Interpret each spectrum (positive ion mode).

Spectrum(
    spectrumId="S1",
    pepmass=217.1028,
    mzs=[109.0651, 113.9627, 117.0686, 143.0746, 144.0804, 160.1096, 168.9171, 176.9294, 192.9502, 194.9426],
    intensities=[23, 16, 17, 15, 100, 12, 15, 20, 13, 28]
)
No confident formula. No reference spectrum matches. tR 1.8 min.

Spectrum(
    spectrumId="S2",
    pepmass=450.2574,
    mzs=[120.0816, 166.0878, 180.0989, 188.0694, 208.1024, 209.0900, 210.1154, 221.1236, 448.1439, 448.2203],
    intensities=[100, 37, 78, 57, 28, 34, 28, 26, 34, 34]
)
No confident formula. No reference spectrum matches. tR 4.7 min.

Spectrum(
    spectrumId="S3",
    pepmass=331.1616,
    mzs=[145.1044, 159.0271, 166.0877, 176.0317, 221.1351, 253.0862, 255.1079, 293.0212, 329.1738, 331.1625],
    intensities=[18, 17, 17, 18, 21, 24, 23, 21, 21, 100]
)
Best ion formula, uncertain: C16H24N2NaO4+. Another ion of the same compound would help confirm this. tR 4.5 min.

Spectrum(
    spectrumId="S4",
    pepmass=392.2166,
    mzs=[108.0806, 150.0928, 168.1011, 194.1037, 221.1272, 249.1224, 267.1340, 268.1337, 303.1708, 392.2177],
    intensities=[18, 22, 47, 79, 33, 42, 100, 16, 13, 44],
    ion=["C7H10N+", "", "C9H14NO2+", "", "", "C13H17N2O3+", "C13H19N2O4+", "C17H18NO2+", "C17H23N2O3+ (C3H7NO2 lost)", "C20H30N3O5+ (precursor)"]
)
Best ion formula, uncertain: C20H30N3O5+. tR 4.3 min.
Structure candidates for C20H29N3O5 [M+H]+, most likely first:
O=C(CC1OC(CNC(=O)NC2CCCCC2)C(O)C1O)Nc1ccccc1: 0.34
none of these: 0.66

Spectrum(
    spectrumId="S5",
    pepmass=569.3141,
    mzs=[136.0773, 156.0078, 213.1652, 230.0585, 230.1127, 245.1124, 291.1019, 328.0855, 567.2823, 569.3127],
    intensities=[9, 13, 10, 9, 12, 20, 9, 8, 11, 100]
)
Best ion formula, uncertain: C24H50NaO13+. Another ion of the same compound would help confirm this. tR 4.0 min.

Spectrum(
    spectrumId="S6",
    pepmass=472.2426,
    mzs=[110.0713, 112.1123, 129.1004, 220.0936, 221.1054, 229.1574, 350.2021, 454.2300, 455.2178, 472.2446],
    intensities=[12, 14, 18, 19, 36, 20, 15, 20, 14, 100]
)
Best ion formula, uncertain: C25H34N3O6+. tR 3.3 min.

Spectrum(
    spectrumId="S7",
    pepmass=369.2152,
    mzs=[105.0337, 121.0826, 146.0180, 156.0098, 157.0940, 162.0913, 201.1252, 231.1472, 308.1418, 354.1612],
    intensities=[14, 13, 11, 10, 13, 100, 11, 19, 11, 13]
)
No confident formula. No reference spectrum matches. tR 3.6 min.

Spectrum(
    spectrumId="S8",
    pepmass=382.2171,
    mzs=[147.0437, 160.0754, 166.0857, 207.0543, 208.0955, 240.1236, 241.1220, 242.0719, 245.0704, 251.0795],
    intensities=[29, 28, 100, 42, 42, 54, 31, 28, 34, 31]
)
No confident formula. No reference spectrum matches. tR 4.4 min.

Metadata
Organism or sample type: Homo sapiens
Acquired on: maXis
Study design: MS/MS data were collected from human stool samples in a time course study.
Method: maXis instrument, MS/MS
Material: stool
Data set: Human Stool Study from Human Stool
